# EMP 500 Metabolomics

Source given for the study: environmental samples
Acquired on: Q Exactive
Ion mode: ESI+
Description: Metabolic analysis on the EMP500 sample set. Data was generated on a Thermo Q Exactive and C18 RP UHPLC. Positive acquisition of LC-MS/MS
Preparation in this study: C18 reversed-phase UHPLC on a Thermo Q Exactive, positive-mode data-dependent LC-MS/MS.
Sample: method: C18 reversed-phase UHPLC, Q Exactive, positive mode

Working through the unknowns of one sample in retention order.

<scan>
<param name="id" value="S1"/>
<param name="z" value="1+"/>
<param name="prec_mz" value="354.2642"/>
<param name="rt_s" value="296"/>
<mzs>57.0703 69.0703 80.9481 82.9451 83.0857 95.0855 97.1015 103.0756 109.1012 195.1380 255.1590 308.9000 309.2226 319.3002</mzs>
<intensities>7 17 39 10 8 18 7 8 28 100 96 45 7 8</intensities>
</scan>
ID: Ion C20H36NO4+, likely [M+NH4]+ of C20H32O4; structure open.
Assigned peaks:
57.0703 C4H9+
69.0703 C5H9+
83.0857 C6H11+
95.0855 C7H11+
97.1015 C7H13+
103.0756 C5H11O2+
109.1012 C8H13+
195.1380 C12H19O2+
255.1590 C14H23O4+ (loss of C6H13N)

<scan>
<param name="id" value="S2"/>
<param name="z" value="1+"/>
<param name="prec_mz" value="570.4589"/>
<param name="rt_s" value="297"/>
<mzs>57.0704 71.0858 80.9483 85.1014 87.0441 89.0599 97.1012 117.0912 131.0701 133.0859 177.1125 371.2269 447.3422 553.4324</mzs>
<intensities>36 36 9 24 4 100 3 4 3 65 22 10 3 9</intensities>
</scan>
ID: Tentatively CCCCCCCCCCCCCOCCOCCOCCOCCOCCOCCOCCOCCO or a related isomer (C29H60O9, [M+NH4]+). Likely class: Organooxygen compounds.
Chance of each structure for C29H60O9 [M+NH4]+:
CCCCCCCCCCCCCOCCOCCOCCOCCOCCOCCOCCOCCO, p=41%
CC(C)CCCCCCCCCCOCCOCCOCCOCCOCCOCCOCCOCCO, p=10%
other, p=49%
Assigned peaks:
57.0704 C4H9+
71.0858 C5H11+
85.1014 C6H13+
87.0441 C4H7O2+
89.0599 C4H9O2+
117.0912 C6H13O2+
133.0859 C6H13O3+
177.1125 C8H17O4+
371.2269 C16H35O9+
553.4324 C29H61O9+ (loss of NH3)

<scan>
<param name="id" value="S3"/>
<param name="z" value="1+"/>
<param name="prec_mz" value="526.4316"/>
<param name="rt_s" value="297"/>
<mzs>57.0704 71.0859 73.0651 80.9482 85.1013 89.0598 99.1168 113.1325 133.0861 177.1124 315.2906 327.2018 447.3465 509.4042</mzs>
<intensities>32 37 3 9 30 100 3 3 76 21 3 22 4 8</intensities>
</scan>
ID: [M+NH4]+ of C27H56O8; probably CCCCCCCCCCCCCOCCOCCOCCOCCOCCOCCOCCO or a near isomer.
Chance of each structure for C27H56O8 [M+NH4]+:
CCCCCCCCCCCCCOCCOCCOCCOCCOCCOCCOCCO, p=70%
CC(C)CCCCCCCCCCOCCOCCOCCOCCOCCOCCOCCO, p=4%
other, p=26%
Assigned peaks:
57.0704 C4H9+
71.0859 C5H11+
85.1013 C6H13+
327.2018 C14H31O8+
509.4042 C27H57O8+ (loss of NH3)

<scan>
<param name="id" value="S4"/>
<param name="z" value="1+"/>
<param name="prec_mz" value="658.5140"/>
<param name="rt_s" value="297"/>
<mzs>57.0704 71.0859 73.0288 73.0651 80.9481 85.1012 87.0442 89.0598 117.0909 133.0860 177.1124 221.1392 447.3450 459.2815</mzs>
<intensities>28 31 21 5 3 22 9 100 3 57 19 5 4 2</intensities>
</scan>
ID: Tentatively C13-Alcohol-10-ethoxylate, CCCCCCCCCCCCCOCCOCCOCCOCCOCCOCCOCCOCCOCCOCCO or a related isomer (C33H68O11, [M+NH4]+).
Chance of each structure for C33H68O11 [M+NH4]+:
C13-Alcohol-10-ethoxylate, CCCCCCCCCCCCCOCCOCCOCCOCCOCCOCCOCCOCCOCCOCCO, p=51%
CC(C)CCCCCCCCCCOCCOCCOCCOCCOCCOCCOCCOCCOCCOCCO, p=5%
other, p=44%
Assigned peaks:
57.0704 C4H9+
71.0859 C5H11+
73.0288 C3H5O2+
73.0651 C4H9O+
85.1012 C6H13+
87.0442 C4H7O2+
89.0598 C4H9O2+
133.0860 C6H13O3+
177.1124 C8H17O4+
221.1392 C10H21O5+

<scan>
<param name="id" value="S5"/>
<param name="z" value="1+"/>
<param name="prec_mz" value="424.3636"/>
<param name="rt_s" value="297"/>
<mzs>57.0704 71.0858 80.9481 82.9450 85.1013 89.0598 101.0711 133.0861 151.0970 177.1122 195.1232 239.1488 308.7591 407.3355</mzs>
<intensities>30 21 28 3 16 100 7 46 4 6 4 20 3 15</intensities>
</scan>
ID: Tentatively Laureth-5, CCCCCCCCCCCCOCCOCCOCCOCCOCCO or a related isomer (C22H46O6, [M+NH4]+). Likely class: Organooxygen compounds.
Chance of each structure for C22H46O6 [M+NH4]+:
Laureth-5, CCCCCCCCCCCCOCCOCCOCCOCCOCCO, p=68%
CCCCCC(C)CCCCCOCCOCCOCCOCCOCCO, p=7%
CCCCCCCCC(C)CCOCCOCCOCCOCCOCCO, p=6%
CCCCCCC(C)CCCCOCCOCCOCCOCCOCCO, p=3%
other, p=16%
Assigned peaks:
57.0704 C4H9+
71.0858 C5H11+
85.1013 C6H13+
239.1488 C10H23O6+
407.3355 C22H47O6+ (loss of NH3)

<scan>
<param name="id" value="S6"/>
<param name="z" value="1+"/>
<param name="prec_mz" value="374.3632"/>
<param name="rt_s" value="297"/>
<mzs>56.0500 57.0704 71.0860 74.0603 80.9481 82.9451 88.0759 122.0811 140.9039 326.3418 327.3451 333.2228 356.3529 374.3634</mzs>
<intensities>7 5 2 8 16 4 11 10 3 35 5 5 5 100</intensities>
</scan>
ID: Tentatively N,N-bis(2-hydroxyethyl)octadecan-1-amine oxide, CCCCCCCCCCCCCCCCCC[N+]([O-])(CCO)CCO or a related isomer (C22H47NO3, [M+H]+). Likely class: Organonitrogen compounds.
Chance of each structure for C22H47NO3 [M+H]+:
N,N-bis(2-hydroxyethyl)octadecan-1-amine oxide, CCCCCCCCCCCCCCCCCC[N+]([O-])(CCO)CCO, p=57%
other, p=43%
Assigned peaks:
56.0500 C3H6N+
57.0704 C4H9+
71.0860 C5H11+
74.0603 C3H8NO+
88.0759 C4H10NO+
122.0811 C4H12NO3+
326.3418 C21H44NO+ (loss of CH4O2)
356.3529 C22H46NO2+ (loss of H2O)
374.3634 C22H48NO3+ precursor

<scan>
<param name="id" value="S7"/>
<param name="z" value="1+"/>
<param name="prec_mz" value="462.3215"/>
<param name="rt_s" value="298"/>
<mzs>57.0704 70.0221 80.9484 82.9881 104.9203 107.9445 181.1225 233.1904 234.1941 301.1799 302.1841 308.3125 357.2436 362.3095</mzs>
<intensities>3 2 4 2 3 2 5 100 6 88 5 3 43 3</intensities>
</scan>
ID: Ion formula probably C27H44NO5+.
Assigned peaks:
181.1225 C11H17O2+
233.1904 C16H25O+
301.1799 C19H25O3+
357.2436 C23H33O3+

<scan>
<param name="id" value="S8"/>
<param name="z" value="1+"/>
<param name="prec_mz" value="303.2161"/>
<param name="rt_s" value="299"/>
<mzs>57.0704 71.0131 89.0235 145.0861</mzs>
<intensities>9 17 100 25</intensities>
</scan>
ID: Tentatively dibutyl 2-butoxybutanedioate, CCCCOC(=O)CC(OCCCC)C(=O)OCCCC (C16H30O5, [M+H]+).
Chance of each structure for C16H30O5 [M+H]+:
dibutyl 2-butoxybutanedioate, CCCCOC(=O)CC(OCCCC)C(=O)OCCCC, p=60%
bis(2-methylpropyl) 2-(2-methylpropoxy)butanedioate, CC(C)COC(=O)CC(OCC(C)C)C(=O)OCC(C)C, p=9%
other, p=31%
Assigned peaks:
57.0704 C4H9+
71.0131 C3H3O2+
89.0235 C3H5O3+
145.0861 C7H13O3+

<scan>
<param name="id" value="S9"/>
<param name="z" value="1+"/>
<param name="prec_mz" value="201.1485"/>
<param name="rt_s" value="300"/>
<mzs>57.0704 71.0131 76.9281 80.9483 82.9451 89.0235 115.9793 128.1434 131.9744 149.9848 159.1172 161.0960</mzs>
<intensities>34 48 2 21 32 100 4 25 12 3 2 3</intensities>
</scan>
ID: Ion formula probably C11H21O3+. The call may need more than this one scan.
Chance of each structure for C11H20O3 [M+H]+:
octyl 3-oxopropanoate, CCCCCCCCOC(=O)CC=O, p=8%
butyl 3-butoxyprop-2-enoate, CCCCOC=CC(=O)OCCCC, p=6%
other, p=86%
Assigned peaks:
57.0704 C4H9+
71.0131 C3H3O2+
89.0235 C3H5O3+

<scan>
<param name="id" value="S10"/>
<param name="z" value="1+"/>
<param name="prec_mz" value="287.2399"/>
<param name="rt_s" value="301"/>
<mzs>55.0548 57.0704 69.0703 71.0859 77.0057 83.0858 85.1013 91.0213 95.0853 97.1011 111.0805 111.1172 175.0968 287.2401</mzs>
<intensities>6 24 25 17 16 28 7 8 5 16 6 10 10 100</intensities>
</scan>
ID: Small ions: 111.1172 C8H15+, 97.1011 C7H13+, 85.1013 C6H13+, 83.0858 C6H11+, 71.0859 C5H11+, 69.0703 C5H9+, 57.0704 C4H9+, 55.0548 C4H7+. Ranked ion formulas (unconfirmed): C17H35OS+ 0.18.

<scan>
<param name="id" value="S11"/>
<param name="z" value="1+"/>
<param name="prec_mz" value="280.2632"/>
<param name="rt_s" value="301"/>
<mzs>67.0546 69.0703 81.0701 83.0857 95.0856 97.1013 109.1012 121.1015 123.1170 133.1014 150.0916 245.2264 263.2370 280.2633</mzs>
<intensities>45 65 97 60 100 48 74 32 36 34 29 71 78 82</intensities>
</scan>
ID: Tentatively the lipid FA 18:2 amide (C18H33NO, [M+H]+).
Assigned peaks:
67.0546 C5H7+
69.0703 C5H9+
81.0701 C6H9+
83.0857 C6H11+
95.0856 C7H11+
97.1013 C7H13+
109.1012 C8H13+
121.1015 C9H13+
123.1170 C9H15+
133.1014 C10H13+
245.2264 C18H29+ (loss of H2O + NH3)
263.2370 C18H31O+ (loss of NH3)
280.2633 C18H34NO+ precursor

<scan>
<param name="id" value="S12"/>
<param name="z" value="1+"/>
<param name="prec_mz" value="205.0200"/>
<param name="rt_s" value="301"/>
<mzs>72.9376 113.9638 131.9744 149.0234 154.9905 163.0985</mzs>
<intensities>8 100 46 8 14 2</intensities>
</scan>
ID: Reads as inorganic or metal-containing ion.

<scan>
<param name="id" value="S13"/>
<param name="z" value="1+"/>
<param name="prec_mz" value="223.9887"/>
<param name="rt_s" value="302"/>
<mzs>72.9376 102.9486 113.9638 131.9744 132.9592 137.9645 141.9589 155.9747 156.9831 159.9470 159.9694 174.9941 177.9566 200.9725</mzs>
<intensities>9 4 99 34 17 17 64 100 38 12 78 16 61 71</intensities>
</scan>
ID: Reads as inorganic or metal-containing ion.

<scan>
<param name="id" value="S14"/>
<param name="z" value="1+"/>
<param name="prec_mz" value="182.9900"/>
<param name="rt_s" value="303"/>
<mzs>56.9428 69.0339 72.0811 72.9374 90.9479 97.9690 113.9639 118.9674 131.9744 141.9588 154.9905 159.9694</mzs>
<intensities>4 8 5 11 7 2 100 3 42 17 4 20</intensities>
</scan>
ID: Reads as inorganic or metal-containing ion. This scan alone may not settle the call.

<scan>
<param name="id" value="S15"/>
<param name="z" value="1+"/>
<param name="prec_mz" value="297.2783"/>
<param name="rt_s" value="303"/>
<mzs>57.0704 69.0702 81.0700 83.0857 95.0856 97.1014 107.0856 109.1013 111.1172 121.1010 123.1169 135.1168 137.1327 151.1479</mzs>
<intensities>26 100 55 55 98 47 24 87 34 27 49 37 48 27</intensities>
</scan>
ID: Ion C19H37O2+, likely [M+H]+ of C19H36O2; structure open.
Assigned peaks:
57.0704 C4H9+
69.0702 C5H9+
81.0700 C6H9+
83.0857 C6H11+
95.0856 C7H11+
97.1014 C7H13+
107.0856 C8H11+
109.1013 C8H13+
111.1172 C8H15+
121.1010 C9H13+
123.1169 C9H15+
135.1168 C10H15+
137.1327 C10H17+
151.1479 C11H19+

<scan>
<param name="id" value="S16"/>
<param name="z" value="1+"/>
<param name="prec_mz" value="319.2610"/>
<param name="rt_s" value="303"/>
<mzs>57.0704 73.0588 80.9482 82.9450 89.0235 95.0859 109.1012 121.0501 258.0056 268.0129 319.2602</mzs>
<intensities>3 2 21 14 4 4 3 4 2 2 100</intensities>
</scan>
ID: Composition C19H36NaO2+; not identified further. Another ion of the same compound would help confirm this.

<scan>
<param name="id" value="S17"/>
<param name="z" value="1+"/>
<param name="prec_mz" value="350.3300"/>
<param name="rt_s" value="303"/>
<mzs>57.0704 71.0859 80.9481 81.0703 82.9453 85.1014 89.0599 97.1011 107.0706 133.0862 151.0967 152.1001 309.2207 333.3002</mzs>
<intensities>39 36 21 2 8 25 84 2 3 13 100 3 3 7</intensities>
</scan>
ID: Small ions: 89.0599 C4H9O2+, 85.1014 C6H13+, 71.0859 C5H11+, 57.0704 C4H9+. Possible markers: 89.0599 (polyethylene glycol unit).

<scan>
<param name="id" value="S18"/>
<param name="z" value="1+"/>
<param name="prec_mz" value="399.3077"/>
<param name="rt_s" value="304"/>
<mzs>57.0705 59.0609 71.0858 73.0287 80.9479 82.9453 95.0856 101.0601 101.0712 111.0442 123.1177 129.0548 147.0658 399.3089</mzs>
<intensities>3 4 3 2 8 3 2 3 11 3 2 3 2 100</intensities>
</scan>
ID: Composition C21H44NaO5+; not identified further. Another ion of the same compound would help confirm this.

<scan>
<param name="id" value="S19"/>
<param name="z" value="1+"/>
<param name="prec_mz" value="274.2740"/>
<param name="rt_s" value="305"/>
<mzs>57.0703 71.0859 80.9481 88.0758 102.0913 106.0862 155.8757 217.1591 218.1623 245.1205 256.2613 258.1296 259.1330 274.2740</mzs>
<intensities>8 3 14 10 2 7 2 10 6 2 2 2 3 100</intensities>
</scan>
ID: Composition C16H36NO2+; not identified further.

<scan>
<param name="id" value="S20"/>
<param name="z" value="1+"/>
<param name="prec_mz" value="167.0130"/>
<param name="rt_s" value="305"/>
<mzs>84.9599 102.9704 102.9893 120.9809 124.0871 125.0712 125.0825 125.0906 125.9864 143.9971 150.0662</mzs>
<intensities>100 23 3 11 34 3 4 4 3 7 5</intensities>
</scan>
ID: Likely calcium adduct ion: CaC5H7N2O2+.

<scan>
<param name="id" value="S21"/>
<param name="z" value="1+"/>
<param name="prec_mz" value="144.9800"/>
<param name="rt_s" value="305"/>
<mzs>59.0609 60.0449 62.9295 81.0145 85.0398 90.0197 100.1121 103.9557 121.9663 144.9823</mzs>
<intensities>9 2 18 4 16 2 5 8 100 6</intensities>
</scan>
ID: Reads as inorganic or metal-containing ion. This scan alone may not settle the call.

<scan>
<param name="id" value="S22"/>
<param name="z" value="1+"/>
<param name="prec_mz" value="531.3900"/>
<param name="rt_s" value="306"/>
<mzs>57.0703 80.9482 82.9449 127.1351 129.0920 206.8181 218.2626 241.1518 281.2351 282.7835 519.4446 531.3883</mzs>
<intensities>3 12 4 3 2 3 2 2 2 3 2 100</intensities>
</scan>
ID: Ion formula probably C27H56NaO8+. Another ion of the same compound would help confirm this.

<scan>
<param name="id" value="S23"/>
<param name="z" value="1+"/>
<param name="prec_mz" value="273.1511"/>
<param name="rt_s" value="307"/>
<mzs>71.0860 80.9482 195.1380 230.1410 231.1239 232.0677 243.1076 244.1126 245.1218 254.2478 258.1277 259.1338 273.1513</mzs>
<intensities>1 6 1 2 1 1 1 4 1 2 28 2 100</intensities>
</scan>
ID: Ion C15H18FN4+, likely [M+H]+ of C15H17FN4; structure open. This scan alone may not settle the call.
Assigned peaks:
244.1126 C13H13FN4+•
258.1277 C14H15FN4+•
273.1513 C15H18FN4+ precursor

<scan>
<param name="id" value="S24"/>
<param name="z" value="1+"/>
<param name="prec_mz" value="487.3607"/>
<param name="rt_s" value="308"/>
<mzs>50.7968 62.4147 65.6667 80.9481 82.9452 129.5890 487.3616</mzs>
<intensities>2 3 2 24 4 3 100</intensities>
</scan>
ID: Composition C25H52NaO7+; not identified further. Another ion of the same compound would help confirm this.

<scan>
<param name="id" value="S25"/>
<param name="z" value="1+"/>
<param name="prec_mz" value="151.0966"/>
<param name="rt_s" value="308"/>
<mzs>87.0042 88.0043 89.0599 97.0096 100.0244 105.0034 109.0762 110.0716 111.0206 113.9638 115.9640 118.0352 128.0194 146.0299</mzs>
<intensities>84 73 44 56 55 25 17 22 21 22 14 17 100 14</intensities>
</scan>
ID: Composition C6H15O4+; not identified further. Some main peaks are unassigned, so the spectrum may be mixed.

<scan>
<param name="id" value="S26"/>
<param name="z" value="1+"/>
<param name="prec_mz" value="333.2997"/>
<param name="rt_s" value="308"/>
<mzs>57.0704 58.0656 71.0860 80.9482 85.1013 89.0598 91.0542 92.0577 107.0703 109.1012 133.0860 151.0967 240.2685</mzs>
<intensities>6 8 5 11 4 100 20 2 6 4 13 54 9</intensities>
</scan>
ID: Tentatively 2-[2-(2-tridecoxyethoxy)ethoxy]ethanol, CCCCCCCCCCCCCOCCOCCOCCO or a related isomer (C19H40O4, [M+H]+). Likely class: Organooxygen compounds.
Chance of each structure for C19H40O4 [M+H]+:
2-[2-(2-tridecoxyethoxy)ethoxy]ethanol, CCCCCCCCCCCCCOCCOCCOCCO, p=60%
2-[2-[2-(11-methyldodecoxy)ethoxy]ethoxy]ethanol, CC(C)CCCCCCCCCCOCCOCCOCCO, p=4%
other, p=36%
Assigned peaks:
57.0704 C4H9+
71.0860 C5H11+
91.0542 C7H7+
107.0703 C4H11O3+
109.1012 C8H13+
151.0967 C6H15O4+

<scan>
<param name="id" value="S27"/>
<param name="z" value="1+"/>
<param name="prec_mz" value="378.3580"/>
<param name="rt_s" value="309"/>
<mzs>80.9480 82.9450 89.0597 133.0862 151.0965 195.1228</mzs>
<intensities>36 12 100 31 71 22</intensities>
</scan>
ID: Tentatively 2-[2-(2-pentadecoxyethoxy)ethoxy]ethanol, CCCCCCCCCCCCCCCOCCOCCOCCO or a related isomer (C21H44O4, [M+NH4]+).
Chance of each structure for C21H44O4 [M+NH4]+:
2-[2-(2-pentadecoxyethoxy)ethoxy]ethanol, CCCCCCCCCCCCCCCOCCOCCOCCO, p=37%
other, p=63%
Assigned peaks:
151.0965 C6H15O4+

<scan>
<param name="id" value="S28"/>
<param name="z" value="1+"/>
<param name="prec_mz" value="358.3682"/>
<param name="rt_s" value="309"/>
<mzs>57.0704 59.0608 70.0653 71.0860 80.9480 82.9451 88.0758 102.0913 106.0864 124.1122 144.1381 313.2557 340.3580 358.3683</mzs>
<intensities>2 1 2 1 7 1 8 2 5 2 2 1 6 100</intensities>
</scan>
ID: Ion C22H48NO2+, likely [M+H]+ of C22H47NO2; structure open.
Chance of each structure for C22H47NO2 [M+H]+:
Stearyldiethanolamine, CCCCCCCCCCCCCCCCCCN(CCO)CCO, p=21%
other, p=79%
Assigned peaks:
57.0704 C4H9+
70.0653 C4H8N+
71.0860 C5H11+
88.0758 C4H10NO+
102.0913 C5H12NO+
106.0864 C4H12NO2+
124.1122 C8H14N+
144.1381 C8H18NO+
340.3580 C22H46NO+ (loss of H2O)
358.3683 C22H48NO2+ precursor

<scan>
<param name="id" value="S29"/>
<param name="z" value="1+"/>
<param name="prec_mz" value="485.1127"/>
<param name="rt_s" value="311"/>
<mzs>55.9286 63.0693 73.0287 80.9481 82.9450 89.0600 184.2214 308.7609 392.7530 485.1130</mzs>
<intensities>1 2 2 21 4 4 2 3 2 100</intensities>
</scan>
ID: Small ions: 89.0600 C4H9O2+, 73.0287 C3H5O2+. Possible markers: 89.0600 (polyethylene glycol unit).
